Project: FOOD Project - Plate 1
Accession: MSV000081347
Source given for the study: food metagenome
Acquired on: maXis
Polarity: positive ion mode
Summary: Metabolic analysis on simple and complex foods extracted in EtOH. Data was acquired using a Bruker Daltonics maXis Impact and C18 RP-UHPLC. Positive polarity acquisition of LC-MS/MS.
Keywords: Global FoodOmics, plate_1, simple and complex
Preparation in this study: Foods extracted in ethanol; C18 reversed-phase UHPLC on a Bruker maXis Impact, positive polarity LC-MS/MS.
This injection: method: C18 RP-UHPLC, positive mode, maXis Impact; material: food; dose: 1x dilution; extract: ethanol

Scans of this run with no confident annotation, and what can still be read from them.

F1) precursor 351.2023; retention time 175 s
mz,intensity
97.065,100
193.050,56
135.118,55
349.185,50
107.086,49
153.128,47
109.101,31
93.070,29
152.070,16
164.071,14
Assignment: Ion formula probably C16H31O8+. (p = 0.56).
Peak assignments: 193.050: C10H9O4+ | 153.128: C10H17O+ | 135.118: C10H15+ | 109.101: C8H13+ | 107.086: C8H11+ | 97.065: C6H9O+ | 93.070: C7H9+

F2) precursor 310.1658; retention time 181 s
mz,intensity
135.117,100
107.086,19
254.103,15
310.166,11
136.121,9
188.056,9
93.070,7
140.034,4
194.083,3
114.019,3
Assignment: Ion formula probably C16H24NO5+. (p = 0.53).
Peak assignments: 310.166: precursor | 254.103: C12H16NO5+ | 188.056: C7H10NO5+ | 135.117: C10H15+ | 107.086: C8H11+ | 93.070: C7H9+

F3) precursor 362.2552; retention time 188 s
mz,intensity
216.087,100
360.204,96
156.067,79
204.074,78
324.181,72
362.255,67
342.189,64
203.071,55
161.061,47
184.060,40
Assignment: Small ions: 156.067 C7H10NO3+. No confident formula. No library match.

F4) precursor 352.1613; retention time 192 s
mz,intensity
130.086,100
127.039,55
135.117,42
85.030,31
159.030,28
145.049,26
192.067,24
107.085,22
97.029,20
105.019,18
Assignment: Small ions: 135.117 C10H15+, 105.019 C3H5O4+, 85.030 C4H5O2+. No confident formula. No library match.

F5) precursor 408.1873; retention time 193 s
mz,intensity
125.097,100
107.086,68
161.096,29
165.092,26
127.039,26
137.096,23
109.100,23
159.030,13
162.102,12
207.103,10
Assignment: Small ions: 107.086 C8H11+. No confident formula. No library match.

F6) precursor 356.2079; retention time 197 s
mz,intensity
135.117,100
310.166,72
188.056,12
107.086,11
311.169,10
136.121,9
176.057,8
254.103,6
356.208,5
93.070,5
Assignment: Ion formula probably C18H30NO6+. (p = 0.53).
Peak assignments: 356.208: precursor | 310.166: C16H24NO5+ | 254.103: C12H16NO5+ | 188.056: C7H10NO5+ | 176.057: C6H10NO5+ | 135.117: C10H15+ | 107.086: C8H11+ | 93.070: C7H9+

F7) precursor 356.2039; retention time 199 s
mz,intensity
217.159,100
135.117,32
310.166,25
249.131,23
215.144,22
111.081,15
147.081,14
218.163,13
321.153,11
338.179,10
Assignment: Small ions: 135.117 C10H15+. No confident formula. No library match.

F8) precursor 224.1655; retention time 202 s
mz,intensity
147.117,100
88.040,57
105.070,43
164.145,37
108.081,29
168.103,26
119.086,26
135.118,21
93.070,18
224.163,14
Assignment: Likely formula C13H21NO2 ([M+H]+, ion C13H22NO2+). (p = 0.82).
Peak assignments: 224.163: precursor | 168.103: C9H14NO2+ | 164.145: C11H18N+ | 147.117: C11H15+ | 135.118: C10H15+ | 119.086: C9H11+ | 108.081: C7H10N+ | 105.070: C8H9+ | 93.070: C7H9+ | 88.040: C3H6NO2+

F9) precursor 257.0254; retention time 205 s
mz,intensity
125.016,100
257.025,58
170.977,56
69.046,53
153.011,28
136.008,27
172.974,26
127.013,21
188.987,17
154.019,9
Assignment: Tentatively 1-(2,4-dichlorophenyl)-2-imidazol-1-ylethanol, OC(Cn1ccnc1)c1ccc(Cl)cc1Cl (C11H10Cl2N2O, [M+H]+). (p = 0.68).
Peak assignments: 257.025: precursor | 188.987: C8H7Cl2O+ | 170.977: C8H5Cl2+ | 153.011: C8H6ClO+ | 136.008: C8H5Cl+• | 125.016: C7H6Cl+ | 69.046: C3H5N2+
Possible structures for C11H10Cl2N2O [M+H]+ (probability): 1-(2,4-dichlorophenyl)-2-imidazol-1-ylethanol, OC(Cn1ccnc1)c1ccc(Cl)cc1Cl, p=68% | not listed, p=32%

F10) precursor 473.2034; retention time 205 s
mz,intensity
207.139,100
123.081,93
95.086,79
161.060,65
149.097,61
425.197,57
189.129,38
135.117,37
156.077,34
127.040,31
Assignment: Likely formula C22H32O11 ([M+H]+, ion C22H33O11+). A better scan would help confirm this. (p = 0.84).
Peak assignments: 207.139: C13H19O2+ | 189.129: C13H17O+ | 161.060: C10H9O2+ | 149.097: C10H13O+ | 135.117: C10H15+ | 127.040: C6H7O3+ | 123.081: C8H11O+ | 95.086: C7H11+

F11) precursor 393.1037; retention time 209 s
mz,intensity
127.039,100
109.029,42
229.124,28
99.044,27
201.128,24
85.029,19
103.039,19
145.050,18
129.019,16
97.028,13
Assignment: Ion formula probably C15H21O12+. (p = 0.70).
Peak assignments: 145.050: C6H9O4+ | 129.019: C5H5O4+ | 127.039: C6H7O3+ | 109.029: C6H5O2+ | 103.039: C4H7O3+ | 99.044: C5H7O2+ | 97.028: C5H5O2+ | 85.029: C4H5O2+

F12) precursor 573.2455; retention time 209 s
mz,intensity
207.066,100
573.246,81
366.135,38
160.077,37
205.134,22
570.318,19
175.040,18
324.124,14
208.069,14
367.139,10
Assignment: Likely formula C29H36N2O10 ([M+H]+, ion C29H37N2O10+). (p = 0.74).
Peak assignments: 573.246: precursor | 366.135: C21H20NO5+ | 324.124: C19H18NO4+ | 207.066: C11H11O4+ | 205.134: C12H17N2O+ | 175.040: C10H7O3+ | 160.077: C10H10NO+

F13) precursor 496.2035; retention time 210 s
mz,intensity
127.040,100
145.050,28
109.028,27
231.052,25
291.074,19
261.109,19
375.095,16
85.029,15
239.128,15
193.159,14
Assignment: Ion formula probably C20H34NO13+. (p = 0.53).
Peak assignments: 291.074: C11H15O9+ | 239.128: C13H19O4+ | 231.052: C9H11O7+ | 193.159: C13H21O+ | 145.050: C6H9O4+ | 127.040: C6H7O3+ | 109.028: C6H5O2+ | 85.029: C4H5O2+

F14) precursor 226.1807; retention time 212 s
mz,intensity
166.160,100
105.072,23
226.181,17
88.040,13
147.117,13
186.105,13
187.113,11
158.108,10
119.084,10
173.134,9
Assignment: Likely formula C13H23NO2 ([M+H]+, ion C13H24NO2+). (p = 0.75).
Peak assignments: 226.181: precursor | 173.134: C13H17+ | 166.160: C11H20N+ | 147.117: C11H15+ | 88.040: C3H6NO2+

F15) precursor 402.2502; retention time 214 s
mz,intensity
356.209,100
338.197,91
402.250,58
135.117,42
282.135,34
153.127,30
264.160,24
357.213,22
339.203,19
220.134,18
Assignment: Neutral losses: C2H6O to 356.209. Small ions: 135.117 C10H15+. No confident formula. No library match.
